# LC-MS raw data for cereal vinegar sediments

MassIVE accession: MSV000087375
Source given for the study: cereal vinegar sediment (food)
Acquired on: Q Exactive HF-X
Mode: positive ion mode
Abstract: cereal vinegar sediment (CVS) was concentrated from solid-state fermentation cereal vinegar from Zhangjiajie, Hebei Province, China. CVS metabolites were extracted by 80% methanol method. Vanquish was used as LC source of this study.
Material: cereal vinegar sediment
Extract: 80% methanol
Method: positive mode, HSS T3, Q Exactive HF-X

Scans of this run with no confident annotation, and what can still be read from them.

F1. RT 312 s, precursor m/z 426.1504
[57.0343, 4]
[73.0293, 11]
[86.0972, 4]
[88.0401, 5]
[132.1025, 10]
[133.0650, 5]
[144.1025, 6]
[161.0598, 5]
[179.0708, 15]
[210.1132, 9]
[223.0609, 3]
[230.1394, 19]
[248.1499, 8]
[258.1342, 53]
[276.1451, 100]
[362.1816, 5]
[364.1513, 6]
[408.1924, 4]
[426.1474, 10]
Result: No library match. Formula candidates: C18H24N3O9+ 0.76. If right, neutral C18H23N3O9, [M+H]+. If C18H24N3O9+: peaks explained: 364.1513 C17H22N3O6+, 258.1342 C12H20NO5+, 230.1394 C11H20NO4+, 210.1132 C11H16NO3+, 179.0708 C10H11O3+, 161.0598 C10H9O2+, 144.1025 C7H14NO2+, 133.0650 C9H9O+, 132.1025 C6H14NO2+, 88.0401 C3H6NO2+, 86.0972 C5H12N+, 73.0293 C3H5O2+, 57.0343 C3H5O+.

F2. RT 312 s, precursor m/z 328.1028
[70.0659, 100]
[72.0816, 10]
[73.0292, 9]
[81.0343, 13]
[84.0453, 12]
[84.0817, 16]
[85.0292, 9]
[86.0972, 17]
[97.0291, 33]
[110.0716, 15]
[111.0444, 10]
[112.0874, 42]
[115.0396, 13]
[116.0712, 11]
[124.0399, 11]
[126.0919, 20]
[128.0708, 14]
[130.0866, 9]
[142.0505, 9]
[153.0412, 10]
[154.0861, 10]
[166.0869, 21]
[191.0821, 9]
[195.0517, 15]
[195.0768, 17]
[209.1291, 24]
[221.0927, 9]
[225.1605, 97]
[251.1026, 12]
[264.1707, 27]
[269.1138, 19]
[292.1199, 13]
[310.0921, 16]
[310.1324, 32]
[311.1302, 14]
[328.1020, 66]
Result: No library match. No confident formula. Small ions: 142.0505 C6H8NO3+, 130.0866 C6H12NO2+, 128.0708 C6H10NO2+, 126.0919 C7H12NO+, 124.0399 C6H6NO2+, 116.0712 C5H10NO2+, 115.0396 C5H7O3+, 112.0874 C5H10N3+, 111.0444 C6H7O2+, 110.0716 C5H8N3+, 97.0291 C5H5O2+, 86.0972 C5H12N+, 85.0292 C4H5O2+, 84.0817 C5H10N+, 84.0453 C4H6NO+, 81.0343 C5H5O+, 73.0292 C3H5O2+, 72.0816 C4H10N+, 70.0659 C4H8N+.

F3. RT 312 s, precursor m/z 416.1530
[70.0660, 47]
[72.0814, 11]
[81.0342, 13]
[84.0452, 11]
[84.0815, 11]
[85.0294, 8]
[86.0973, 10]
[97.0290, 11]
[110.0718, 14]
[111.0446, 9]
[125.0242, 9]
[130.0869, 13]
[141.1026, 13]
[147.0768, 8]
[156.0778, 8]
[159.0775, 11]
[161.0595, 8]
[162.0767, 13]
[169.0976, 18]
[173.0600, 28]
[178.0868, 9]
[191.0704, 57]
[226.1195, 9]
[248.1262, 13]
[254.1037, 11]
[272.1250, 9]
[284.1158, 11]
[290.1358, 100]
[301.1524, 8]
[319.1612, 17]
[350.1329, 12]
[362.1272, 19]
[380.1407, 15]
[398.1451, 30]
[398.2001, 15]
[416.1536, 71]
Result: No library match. No confident formula. Mass differences fit H2O to 398.1451. Small ions: 169.0976 C8H13N2O2+, 162.0767 C6H12NO4+, 159.0775 C6H11N2O3+, 156.0778 C6H10N3O2+, 147.0768 C5H11N2O3+, 141.1026 C7H13N2O+, 130.0869 C6H12NO2+, 125.0242 C6H5O3+, 111.0446 C6H7O2+, 110.0718 C5H8N3+, 97.0290 C5H5O2+, 86.0973 C5H12N+, 84.0815 C5H10N+, 84.0452 C4H6NO+, 81.0342 C5H5O+, 72.0814 C4H10N+, 70.0660 C4H8N+.

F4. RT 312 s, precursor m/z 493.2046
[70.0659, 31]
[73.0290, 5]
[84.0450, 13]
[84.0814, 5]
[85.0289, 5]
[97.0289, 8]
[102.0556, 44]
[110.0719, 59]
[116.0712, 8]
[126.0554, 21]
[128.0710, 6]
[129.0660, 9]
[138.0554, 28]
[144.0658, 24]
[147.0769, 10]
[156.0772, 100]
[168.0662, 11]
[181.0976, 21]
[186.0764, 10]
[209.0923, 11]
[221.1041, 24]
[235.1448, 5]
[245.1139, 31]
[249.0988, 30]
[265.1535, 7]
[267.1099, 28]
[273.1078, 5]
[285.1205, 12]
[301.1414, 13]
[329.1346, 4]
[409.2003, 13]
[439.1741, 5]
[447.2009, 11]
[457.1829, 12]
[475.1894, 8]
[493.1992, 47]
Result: Likely formula C21H28N6O8 ([M+H]+, ion C21H29N6O8+). Likely class: Polypeptides.
Peak assignments: 70.0659 C4H8N+ | 73.0290 C3H5O2+ | 84.0450 C4H6NO+ | 84.0814 C5H10N+ | 85.0289 C4H5O2+ | 97.0289 C5H5O2+ | 102.0556 C4H8NO2+ | 110.0719 C5H8N3+ | 116.0712 C5H10NO2+ | 126.0554 C6H8NO2+ | 128.0710 C6H10NO2+ | 129.0660 C5H9N2O2+ | 138.0554 C7H8NO2+ | 144.0658 C6H10NO3+ | 147.0769 C5H11N2O3+ | 156.0772 C6H10N3O2+ | 168.0662 C8H10NO3+ | 181.0976 C9H13N2O2+ | 186.0764 C8H12NO4+ | 209.0923 C10H13N2O3+ | 221.1041 C10H13N4O2+ | 235.1448 C13H19N2O2+ | 245.1139 C10H17N2O5+ | 267.1099 C11H15N4O4+ | 285.1205 C11H17N4O5+ | 439.1741 C21H23N6O5+ (loss of 3 H2O) | 447.2009 C20H27N6O6+ (loss of CH2O2)

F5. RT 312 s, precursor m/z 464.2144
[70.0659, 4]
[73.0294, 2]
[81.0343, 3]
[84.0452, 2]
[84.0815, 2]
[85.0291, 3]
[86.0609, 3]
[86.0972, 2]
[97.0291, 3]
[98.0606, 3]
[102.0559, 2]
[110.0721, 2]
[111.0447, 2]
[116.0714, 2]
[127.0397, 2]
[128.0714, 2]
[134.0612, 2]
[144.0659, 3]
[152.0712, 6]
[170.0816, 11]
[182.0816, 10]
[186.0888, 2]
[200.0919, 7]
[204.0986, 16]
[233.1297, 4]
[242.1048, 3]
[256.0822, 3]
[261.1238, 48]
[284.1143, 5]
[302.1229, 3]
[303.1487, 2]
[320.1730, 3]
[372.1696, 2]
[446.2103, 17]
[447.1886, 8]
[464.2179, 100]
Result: Tentative composition C21H30N5O7+.
Peak assignments: 70.0659 C4H8N+ | 73.0294 C3H5O2+ | 81.0343 C5H5O+ | 84.0452 C4H6NO+ | 84.0815 C5H10N+ | 85.0291 C4H5O2+ | 86.0609 C4H8NO+ | 97.0291 C5H5O2+ | 98.0606 C5H8NO+ | 110.0721 C5H8N3+ | 116.0714 C5H10NO2+ | 134.0612 C8H8NO+ | 144.0659 C6H10NO3+ | 152.0712 C8H10NO2+ | 170.0816 C8H12NO3+ | 182.0816 C9H12NO3+ | 186.0888 C7H12N3O3+ | 200.0919 C9H14NO4+ | 204.0986 C7H14N3O4+ | 233.1297 C13H17N2O2+ | 242.1048 C12H12N5O+ | 256.0822 C11H14NO6+ | 261.1238 C14H17N2O3+ | 284.1143 C13H18NO6+ | 447.1886 C21H27N4O7+ (loss of NH3) | 464.2179 C21H30N5O7+ (precursor)

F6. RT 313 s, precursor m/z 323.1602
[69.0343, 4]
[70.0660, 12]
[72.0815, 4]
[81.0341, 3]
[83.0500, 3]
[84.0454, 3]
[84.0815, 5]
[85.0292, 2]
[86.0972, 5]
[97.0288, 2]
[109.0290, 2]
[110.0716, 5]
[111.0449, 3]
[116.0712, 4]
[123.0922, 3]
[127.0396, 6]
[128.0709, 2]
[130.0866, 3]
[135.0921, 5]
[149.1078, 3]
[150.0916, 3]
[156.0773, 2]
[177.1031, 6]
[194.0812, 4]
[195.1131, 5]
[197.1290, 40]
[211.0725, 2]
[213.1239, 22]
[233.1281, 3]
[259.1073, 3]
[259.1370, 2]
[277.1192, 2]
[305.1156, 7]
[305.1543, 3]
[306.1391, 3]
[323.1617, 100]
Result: Tentative composition C16H23N2O5+.
Peak assignments: 69.0343 C4H5O+ | 70.0660 C4H8N+ | 72.0815 C4H10N+ | 81.0341 C5H5O+ | 83.0500 C5H7O+ | 84.0454 C4H6NO+ | 84.0815 C5H10N+ | 85.0292 C4H5O2+ | 86.0972 C5H12N+ | 97.0288 C5H5O2+ | 109.0290 C6H5O2+ | 111.0449 C6H7O2+ | 116.0712 C5H10NO2+ | 123.0922 C7H11N2+ | 127.0396 C6H7O3+ | 128.0709 C6H10NO2+ | 130.0866 C6H12NO2+ | 135.0921 C8H11N2+ | 149.1078 C9H13N2+ | 150.0916 C9H12NO+ | 177.1031 C10H13N2O+ | 194.0812 C10H12NO3+ | 195.1131 C10H15N2O2+ | 197.1290 C10H17N2O2+ | 211.0725 C9H11N2O4+ | 213.1239 C10H17N2O3+ | 277.1192 C14H17N2O4+ (loss of C2H6O) | 323.1617 C16H23N2O5+ (precursor)

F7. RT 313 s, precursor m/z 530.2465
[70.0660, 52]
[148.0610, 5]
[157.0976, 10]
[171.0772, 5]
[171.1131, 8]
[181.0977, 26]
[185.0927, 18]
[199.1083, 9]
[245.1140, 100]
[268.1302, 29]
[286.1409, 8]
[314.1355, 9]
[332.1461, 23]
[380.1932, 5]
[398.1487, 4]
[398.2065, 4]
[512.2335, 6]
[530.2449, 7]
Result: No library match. Formula candidates: C20H41N3O11P+ 0.30. Small ions: 157.0976 C7H13N2O2+, 148.0610 C5H10NO4+, 70.0660 C4H8N+.

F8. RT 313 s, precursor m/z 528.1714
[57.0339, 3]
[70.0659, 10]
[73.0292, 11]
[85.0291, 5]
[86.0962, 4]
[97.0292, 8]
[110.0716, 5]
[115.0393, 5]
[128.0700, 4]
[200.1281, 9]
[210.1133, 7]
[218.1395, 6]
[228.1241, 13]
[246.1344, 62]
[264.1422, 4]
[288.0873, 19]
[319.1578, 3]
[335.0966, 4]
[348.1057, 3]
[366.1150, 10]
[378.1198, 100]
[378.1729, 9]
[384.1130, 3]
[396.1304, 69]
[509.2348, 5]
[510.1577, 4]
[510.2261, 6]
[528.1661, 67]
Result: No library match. No confident formula. Mass differences fit C5H8O4 to 396.1304. Small ions: 115.0393 C5H7O3+, 97.0292 C5H5O2+, 73.0292 C3H5O2+, 70.0659 C4H8N+.

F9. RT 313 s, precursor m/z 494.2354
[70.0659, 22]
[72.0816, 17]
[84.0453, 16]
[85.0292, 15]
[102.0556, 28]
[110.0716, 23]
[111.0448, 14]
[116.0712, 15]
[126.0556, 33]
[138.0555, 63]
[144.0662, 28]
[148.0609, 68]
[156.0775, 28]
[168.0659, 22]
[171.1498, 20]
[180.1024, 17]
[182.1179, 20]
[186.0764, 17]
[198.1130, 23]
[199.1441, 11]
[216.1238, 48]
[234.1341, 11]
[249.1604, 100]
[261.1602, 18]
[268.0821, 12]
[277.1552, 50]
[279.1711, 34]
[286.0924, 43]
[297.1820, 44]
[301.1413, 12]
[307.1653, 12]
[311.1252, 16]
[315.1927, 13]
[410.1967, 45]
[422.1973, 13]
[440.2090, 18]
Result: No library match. No confident formula. Small ions: 171.1498 C9H19N2O+, 168.0659 C8H10NO3+, 156.0775 C6H10N3O2+, 144.0662 C6H10NO3+, 138.0555 C7H8NO2+, 126.0556 C6H8NO2+, 116.0712 C5H10NO2+, 111.0448 C6H7O2+, 110.0716 C5H8N3+, 102.0556 C4H8NO2+, 85.0292 C4H5O2+, 84.0453 C4H6NO+, 72.0816 C4H10N+, 70.0659 C4H8N+.

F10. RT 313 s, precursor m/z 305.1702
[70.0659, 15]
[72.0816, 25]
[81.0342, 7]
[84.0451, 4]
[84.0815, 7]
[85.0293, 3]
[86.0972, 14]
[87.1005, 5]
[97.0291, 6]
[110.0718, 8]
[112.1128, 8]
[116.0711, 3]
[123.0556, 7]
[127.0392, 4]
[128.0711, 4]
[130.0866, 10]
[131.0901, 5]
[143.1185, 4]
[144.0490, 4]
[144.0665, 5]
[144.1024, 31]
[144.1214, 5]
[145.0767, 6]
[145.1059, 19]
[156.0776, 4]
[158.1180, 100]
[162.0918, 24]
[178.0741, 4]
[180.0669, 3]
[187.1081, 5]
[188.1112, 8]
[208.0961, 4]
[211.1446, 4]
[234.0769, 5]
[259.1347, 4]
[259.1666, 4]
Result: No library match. Formula candidates: C13H25N2O6+ 0.87. If right, neutral C13H24N2O6, [M+H]+. If C13H25N2O6+: assigned ions: 259.1666 C12H23N2O4+, 187.1081 C8H15N2O3+, 162.0918 C10H12NO+, 158.1180 C8H16NO2+, 145.0767 C9H9N2+, 144.1024 C7H14NO2+, 144.0665 C6H10NO3+, 143.1185 C7H15N2O+, 130.0866 C6H12NO2+, 128.0711 C6H10NO2+, 127.0392 C6H7O3+, 123.0556 C6H7N2O+, 112.1128 C7H14N+, 97.0291 C5H5O2+, 86.0972 C5H12N+, 84.0815 C5H10N+, 84.0451 C4H6NO+, 81.0342 C5H5O+, 72.0816 C4H10N+, 70.0659 C4H8N+.

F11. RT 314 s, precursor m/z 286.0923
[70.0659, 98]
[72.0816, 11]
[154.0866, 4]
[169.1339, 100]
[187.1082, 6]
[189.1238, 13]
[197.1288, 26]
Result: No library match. No confident formula. Small ions: 72.0816 C4H10N+, 70.0659 C4H8N+.

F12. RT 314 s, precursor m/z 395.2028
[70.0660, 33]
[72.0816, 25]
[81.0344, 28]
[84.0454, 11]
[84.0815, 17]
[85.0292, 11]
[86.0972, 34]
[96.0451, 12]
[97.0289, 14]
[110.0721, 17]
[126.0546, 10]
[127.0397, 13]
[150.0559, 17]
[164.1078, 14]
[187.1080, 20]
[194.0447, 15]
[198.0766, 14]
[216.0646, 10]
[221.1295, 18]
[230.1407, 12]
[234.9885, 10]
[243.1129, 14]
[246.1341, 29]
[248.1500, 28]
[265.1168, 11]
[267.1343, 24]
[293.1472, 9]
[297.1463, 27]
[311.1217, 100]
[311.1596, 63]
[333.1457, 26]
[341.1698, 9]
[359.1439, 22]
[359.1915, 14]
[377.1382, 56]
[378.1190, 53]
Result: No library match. No confident formula. Small ions: 164.1078 C10H14NO+, 127.0397 C6H7O3+, 110.0721 C5H8N3+, 97.0289 C5H5O2+, 96.0451 C5H6NO+, 86.0972 C5H12N+, 85.0292 C4H5O2+, 84.0815 C5H10N+, 84.0454 C4H6NO+, 81.0344 C5H5O+, 72.0816 C4H10N+, 70.0660 C4H8N+.

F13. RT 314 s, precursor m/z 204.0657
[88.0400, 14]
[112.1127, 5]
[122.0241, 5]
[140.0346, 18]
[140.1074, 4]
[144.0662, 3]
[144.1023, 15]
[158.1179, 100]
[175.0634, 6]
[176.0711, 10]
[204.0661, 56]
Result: Tentative composition C11H10NO3+. This spectrum alone may not be enough to confirm it. Much of the strong signal is not assigned to this ion.

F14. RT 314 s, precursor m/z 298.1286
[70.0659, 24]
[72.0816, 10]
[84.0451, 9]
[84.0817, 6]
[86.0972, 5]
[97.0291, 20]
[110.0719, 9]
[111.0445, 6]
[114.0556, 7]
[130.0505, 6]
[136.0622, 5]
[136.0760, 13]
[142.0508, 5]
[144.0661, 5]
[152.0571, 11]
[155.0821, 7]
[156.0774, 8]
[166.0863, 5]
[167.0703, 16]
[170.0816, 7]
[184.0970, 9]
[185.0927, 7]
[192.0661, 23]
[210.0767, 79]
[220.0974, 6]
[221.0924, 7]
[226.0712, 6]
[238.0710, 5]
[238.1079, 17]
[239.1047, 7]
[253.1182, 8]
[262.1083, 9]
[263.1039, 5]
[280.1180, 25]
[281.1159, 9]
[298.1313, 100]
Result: Tentative composition C14H20NO6+.
Peak assignments: 70.0659 C4H8N+ | 72.0816 C4H10N+ | 84.0451 C4H6NO+ | 84.0817 C5H10N+ | 86.0972 C5H12N+ | 97.0291 C5H5O2+ | 111.0445 C6H7O2+ | 114.0556 C5H8NO2+ | 130.0505 C5H8NO3+ | 136.0760 C8H10NO+ | 142.0508 C6H8NO3+ | 144.0661 C6H10NO3+ | 166.0863 C9H12NO2+ | 167.0703 C9H11O3+ | 170.0816 C8H12NO3+ | 184.0970 C9H14NO3+ | 192.0661 C10H10NO3+ | 210.0767 C10H12NO4+ (loss of C4H8O2) | 220.0974 C12H14NO3+ (loss of C2H6O3) | 226.0712 C10H12NO5+ (loss of C4H8O) | 238.1079 C12H16NO4+ (loss of C2H4O2) | 262.1083 C14H16NO4+ (loss of 2 H2O) | 298.1313 C14H20NO6+ (precursor)

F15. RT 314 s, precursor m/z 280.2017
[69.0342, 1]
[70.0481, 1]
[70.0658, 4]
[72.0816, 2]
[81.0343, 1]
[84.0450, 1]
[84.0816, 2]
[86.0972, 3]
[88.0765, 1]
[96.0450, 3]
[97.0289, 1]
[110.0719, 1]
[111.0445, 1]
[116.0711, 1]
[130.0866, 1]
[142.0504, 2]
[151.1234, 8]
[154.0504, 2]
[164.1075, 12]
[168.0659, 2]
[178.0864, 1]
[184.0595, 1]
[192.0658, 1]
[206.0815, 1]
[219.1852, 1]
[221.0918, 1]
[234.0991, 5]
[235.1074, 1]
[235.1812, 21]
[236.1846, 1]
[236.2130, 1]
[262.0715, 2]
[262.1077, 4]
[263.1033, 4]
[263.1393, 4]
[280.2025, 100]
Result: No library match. Formula candidates: C15H26N3O2+ 0.41. Mass differences fit CH3NO to 235.1812. Small ions: 164.1075 C10H14NO+, 151.1234 C9H15N2+, 110.0719 C5H8N3+, 96.0450 C5H6NO+, 88.0765 C4H10NO+, 86.0972 C5H12N+, 84.0816 C5H10N+, 81.0343 C5H5O+, 72.0816 C4H10N+, 70.0658 C4H8N+.

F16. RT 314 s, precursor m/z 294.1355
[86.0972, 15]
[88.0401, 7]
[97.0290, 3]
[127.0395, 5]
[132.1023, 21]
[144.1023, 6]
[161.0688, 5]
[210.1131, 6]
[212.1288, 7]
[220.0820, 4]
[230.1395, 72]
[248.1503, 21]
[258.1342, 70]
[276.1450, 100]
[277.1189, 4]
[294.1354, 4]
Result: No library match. No confident formula. Small ions: 144.1023 C7H14NO2+, 132.1023 C6H14NO2+, 88.0401 C3H6NO2+, 86.0972 C5H12N+.
